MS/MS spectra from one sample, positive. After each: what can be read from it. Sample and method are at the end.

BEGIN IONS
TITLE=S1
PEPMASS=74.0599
74.060 100 C3H8NO+ precursor
57.034 39 C3H5O+ (NH3 lost)
56.050 75 C3H6N+ (H2O lost)
END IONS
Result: Likely formula C3H7NO ([M+H]+, ion C3H8NO+). RT 8.3 min. Collision energy 40.
Chance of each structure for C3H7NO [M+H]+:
- Aminoacetone, CC(=O)CN, p=0.11
- Propanamide, CCC(N)=O, p=0.09
- 2-aminoprop-2-en-1-ol, C=C(N)CO, p=0.03
- none of these, p=0.77

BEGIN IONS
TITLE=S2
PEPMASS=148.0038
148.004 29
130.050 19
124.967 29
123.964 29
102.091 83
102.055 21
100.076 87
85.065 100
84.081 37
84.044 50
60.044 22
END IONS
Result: The ion is C2H7NNaO3S+. Another ion of the same compound would help confirm this. Some main peaks are unassigned, so the spectrum may be mixed. The spectrum may be mixed. RT 8.3 min. Collision energy 40.

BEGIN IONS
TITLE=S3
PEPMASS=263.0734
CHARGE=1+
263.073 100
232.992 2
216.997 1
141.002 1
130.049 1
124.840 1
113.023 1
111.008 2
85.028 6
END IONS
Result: By mass alone: 130.049 C5H8NO3+, 113.023 C5H5O3+, 111.008 C5H3O3+, 85.028 C4H5O2+. RT 8.4 min. Collision energy 40.

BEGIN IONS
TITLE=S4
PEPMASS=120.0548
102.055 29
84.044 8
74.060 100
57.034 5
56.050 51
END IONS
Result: By mass alone: 74.060 C3H8NO+, 57.034 C3H5O+, 56.050 C3H6N+. The spectrum may be mixed. RT 8.4 min. Collision energy 40.

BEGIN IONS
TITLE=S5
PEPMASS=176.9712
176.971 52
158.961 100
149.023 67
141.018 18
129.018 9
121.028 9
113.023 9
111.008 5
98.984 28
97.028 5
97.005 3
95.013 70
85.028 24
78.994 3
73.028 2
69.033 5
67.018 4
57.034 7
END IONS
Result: Tentative composition CH7O6P2+. Another ion of the same compound would help confirm this. The spectrum may be mixed. RT 8.4 min. Collision energy 40.

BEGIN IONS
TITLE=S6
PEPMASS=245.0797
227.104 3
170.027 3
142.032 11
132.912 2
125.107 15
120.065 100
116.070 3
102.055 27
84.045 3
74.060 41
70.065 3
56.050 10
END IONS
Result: The ion is C10H14KN4O+. Another ion of the same compound would help confirm this. Some main peaks are unassigned, so the spectrum may be mixed. RT 8.4 min. Collision energy 40.

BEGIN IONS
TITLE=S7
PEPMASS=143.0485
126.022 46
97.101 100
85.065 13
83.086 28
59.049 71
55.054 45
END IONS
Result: Tentative composition C2H11N2O3S+. Some main peaks are unassigned, so the spectrum may be mixed. The spectrum may be mixed. RT 8.4 min. Collision energy 40.

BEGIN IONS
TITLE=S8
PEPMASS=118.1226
118.122 100 C6H16NO+ precursor
100.112 40 C6H14N+ (H2O lost)
74.096 7 C4H12N+ (C2H4O lost)
72.081 28 C4H10N+ (C2H6O lost)
59.073 48
58.065 39 C3H8N+ (C3H8O lost)
END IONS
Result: [M+H]+ of C6H15NO, probably N,N-Diethylethanolamine, CCN(CC)CCO. Class: Organonitrogen compounds. The spectrum may be mixed. RT 8.4 min. Collision energy 40.
Chance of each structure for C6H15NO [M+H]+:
- N,N-Diethylethanolamine, CCN(CC)CCO, p=0.85
- none of these, p=0.15

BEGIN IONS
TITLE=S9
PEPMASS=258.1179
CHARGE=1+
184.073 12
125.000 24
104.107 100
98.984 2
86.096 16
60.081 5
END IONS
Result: Formula candidates: C8H20NO8+, score 0.32. By mass alone: 60.081 C3H10N+. The spectrum may be mixed. RT 8.4 min. Collision energy 40.

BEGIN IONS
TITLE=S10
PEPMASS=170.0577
170.058 8 C6H13KNO2+ precursor
124.087 82
109.076 15
97.076 2
96.068 6
83.060 7
72.081 100 C4H10N+ (C2H3KO2 lost)
END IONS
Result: [M+K]+ of C6H13NO2; probably 4-(2-Hydroxyethyl)morpholine, OCCN1CCOCC1 or a near isomer. Another ion of the same compound would help confirm this. The spectrum may be mixed. RT 8.4 min. Collision energy 40.

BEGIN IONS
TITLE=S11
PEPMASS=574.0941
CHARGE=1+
574.091 2 C16H26N5O14P2+ precursor
524.056 4
428.034 12
348.070 8
232.083 4
227.166 3
198.953 3
148.004 2
136.062 100 C5H6N5+
103.979 2
97.028 13 C5H5O2+
END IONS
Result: Likely formula C16H25N5O14P2 ([M+H]+, ion C16H26N5O14P2+). RT 8.4 min. Collision energy 40.
Chance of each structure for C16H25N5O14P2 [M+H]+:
- CC1OC(OP(=O)(O)OP(=O)(O)OCC2OC(n3cnc4c(N)ncnc43)C(O)C2O)C(O)C(O)C1O, p=0.17
- CC(OP(=O)(OCC1OC(n2cnc3c(N)ncnc32)C(O)C1O)OP(=O)(O)O)C(O)C(O)C(O)C=O, p=0.04
- none of these, p=0.79

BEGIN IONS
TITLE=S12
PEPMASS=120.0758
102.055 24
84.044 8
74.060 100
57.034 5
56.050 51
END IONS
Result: By mass alone: 74.060 C3H8NO+. The spectrum may be mixed. RT 8.4 min. Collision energy 40.

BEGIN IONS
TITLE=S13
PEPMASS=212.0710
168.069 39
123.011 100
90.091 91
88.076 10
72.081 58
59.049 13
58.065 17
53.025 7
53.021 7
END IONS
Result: By mass alone: 90.091 C4H12NO+, 88.076 C4H10NO+, 72.081 C4H10N+, 59.049 C3H7O+, 58.065 C3H8N+. The spectrum may be mixed. RT 8.4 min. Collision energy 40.

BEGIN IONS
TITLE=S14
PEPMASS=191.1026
191.104 27 C7H15N2O4+ precursor
174.076 73 C7H12NO4+ (NH3 lost)
174.039 4
173.092 20 C7H13N2O3+ (H2O lost)
150.027 34
149.023 10
135.117 3
130.050 33 C5H8NO3+ (C2H7NO lost)
128.070 64 C6H10NO2+ (CH5NO2 lost)
127.087 6 C6H11N2O+ (CH2O2 + H2O lost)
122.032 4
117.074 20
116.071 12 C5H10NO2+ (C2H5NO2 lost)
110.061 3
102.054 3
99.063 12
98.060 6 C5H8NO+ (C2H7NO3 lost)
95.085 3
88.022 6
85.028 3
84.044 100 C4H6NO+
72.018 3
65.047 3
62.060 89 C2H8NO+
59.049 13 C3H7O+
57.070 4 C4H9+
53.043 3
END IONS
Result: [M+H]+ of C7H14N2O4; best candidate, uncertain: n5-(2-hydroxyethyl)-l-glutamine, NC(CCC(=O)NCCO)C(=O)O. RT 8.4 min. Collision energy 40.
Chance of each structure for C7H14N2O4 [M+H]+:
- n5-(2-hydroxyethyl)-l-glutamine, NC(CCC(=O)NCCO)C(=O)O, p=0.62
- 2-amino-5-(2-aminoethoxy)-5-oxopentanoic acid, NCCOC(=O)CCC(N)C(=O)O, p=0.12
- none of these, p=0.26

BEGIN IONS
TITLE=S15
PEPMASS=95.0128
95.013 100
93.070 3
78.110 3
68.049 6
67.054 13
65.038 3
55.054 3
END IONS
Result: Tentative composition C5H3O2+. May be an in-source fragment. RT 8.4 min. Collision energy 40.

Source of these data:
MS platform: Thermo Q Exactive HF-X Orbitrap
Method: data-dependent MS/MS, positive mode
Run type: pooled QC
Run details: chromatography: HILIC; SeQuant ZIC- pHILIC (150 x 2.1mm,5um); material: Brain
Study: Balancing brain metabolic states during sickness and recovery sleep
